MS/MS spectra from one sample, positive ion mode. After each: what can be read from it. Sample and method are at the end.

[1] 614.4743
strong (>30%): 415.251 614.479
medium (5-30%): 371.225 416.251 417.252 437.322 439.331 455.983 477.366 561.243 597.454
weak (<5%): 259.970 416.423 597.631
Ion formula probably C38H64NO5+. Elutes at 10.7 min.

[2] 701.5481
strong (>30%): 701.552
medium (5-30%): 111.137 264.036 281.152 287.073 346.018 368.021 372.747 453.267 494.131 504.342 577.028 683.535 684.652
Ion formula probably C39H78N2O6P+. A better scan would help confirm this. Elutes at 9.1 min.

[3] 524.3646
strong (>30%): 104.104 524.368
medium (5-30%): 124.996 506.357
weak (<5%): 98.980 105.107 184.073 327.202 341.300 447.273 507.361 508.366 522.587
The ion is C26H55NO7P+. Elutes at 11.4 min.

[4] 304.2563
strong (>30%): 91.048 105.067 116.058 128.143 [C8H18N+] 245.056 273.792
medium (5-30%): 117.076
Ion formula probably C18H35NNaO+. Another ion of the same compound would help confirm this. Elutes at 11.2 min.

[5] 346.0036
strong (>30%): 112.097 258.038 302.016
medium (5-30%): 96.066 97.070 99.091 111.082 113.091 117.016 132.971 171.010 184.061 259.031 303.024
Mass differences fit CO2 to 302.016. Small ions: 99.091 C5H11N2+. Elutes at 10.3 min.

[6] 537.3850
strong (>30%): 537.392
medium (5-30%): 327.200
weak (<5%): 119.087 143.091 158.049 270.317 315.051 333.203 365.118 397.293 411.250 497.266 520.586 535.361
Small ions: 143.091 C5H11N4O+. Elutes at 11.5 min.

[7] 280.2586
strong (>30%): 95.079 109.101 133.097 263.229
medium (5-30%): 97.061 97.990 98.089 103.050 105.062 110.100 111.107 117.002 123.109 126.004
Not annotated. Elutes at 10.7 min.

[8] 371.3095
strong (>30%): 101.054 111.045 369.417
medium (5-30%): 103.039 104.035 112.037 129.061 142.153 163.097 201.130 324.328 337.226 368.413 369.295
Small ions: 104.035 C3H6NO3+, 103.039 C4H7O3+. Elutes at 12.0 min.

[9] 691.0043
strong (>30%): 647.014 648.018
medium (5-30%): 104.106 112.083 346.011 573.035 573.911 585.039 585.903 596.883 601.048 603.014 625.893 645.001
Mass differences fit CO2 to 647.014, CH2O2 to 645.001. Small ions: 104.106 C5H14NO+. Commonly read as 104.106 (choline), though other structures fit. Elutes at 15.2 min.

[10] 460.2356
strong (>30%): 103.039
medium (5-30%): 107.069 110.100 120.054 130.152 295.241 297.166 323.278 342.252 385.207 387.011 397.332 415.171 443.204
Mass differences fit C2H5NO2 to 385.207. Small ions: 107.069 C4H11O3+, 103.039 C4H7O3+. Elutes at 11.6 min.

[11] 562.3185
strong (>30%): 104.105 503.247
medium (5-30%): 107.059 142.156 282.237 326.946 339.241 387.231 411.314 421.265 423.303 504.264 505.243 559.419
Mass differences fit C3H9N to 503.247. Small ions: 107.059 C6H7N2+. Elutes at 11.5 min.

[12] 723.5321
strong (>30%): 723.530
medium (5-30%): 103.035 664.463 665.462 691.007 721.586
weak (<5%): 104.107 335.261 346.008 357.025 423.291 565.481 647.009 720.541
Mass differences fit C3H9N to 664.463. Small ions: 104.107 C5H14NO+. Commonly read as 104.107 (choline), though other structures fit. Elutes at 10.3 min.

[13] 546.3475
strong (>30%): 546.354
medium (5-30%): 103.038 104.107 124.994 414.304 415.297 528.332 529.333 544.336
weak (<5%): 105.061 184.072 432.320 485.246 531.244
Small ions: 104.107 C5H14NO+, 103.038 C4H7O3+. Commonly read as 104.107 (choline), though other structures fit. Elutes at 9.8 min.

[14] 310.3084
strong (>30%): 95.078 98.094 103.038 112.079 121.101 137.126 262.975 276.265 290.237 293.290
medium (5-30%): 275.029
Small ions: 103.038 C4H7O3+. Elutes at 11.9 min.

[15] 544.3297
strong (>30%): 104.105 485.260 [C23H43NaO7P+] 544.332 [precursor]
medium (5-30%): 414.300 486.267
weak (<5%): 105.108 116.048 327.198 339.161 339.269 363.991 430.289 432.293 465.142
Likely formula C26H52NO7P ([M+Na]+, ion C26H52NNaO7P+). Likely class: Glycerophospholipids. Elutes at 10.1 min.

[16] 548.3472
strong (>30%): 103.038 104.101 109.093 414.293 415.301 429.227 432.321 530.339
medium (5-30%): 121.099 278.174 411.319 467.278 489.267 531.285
Ion formula probably C26H56NNaO5PS+. Elutes at 10.5 min.

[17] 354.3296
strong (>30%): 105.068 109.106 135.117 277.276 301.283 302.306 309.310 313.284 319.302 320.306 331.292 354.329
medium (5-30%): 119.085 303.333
Mass differences fit CH3NO to 309.310. Small ions: 119.085 C9H11+. Elutes at 11.3 min.

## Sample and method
Sample origin: Homo sapiens
MS platform: micrOTOF-Q II
Study design: Cells infected with SARS-CoV-2 are studied by metabolomics and lipidomics using HPLC-MS to find biomarkers of the inflammatory condition.
Project: Study on the metabolomics and lipidomics approach of cells infected by SARS-CoV-2 virus
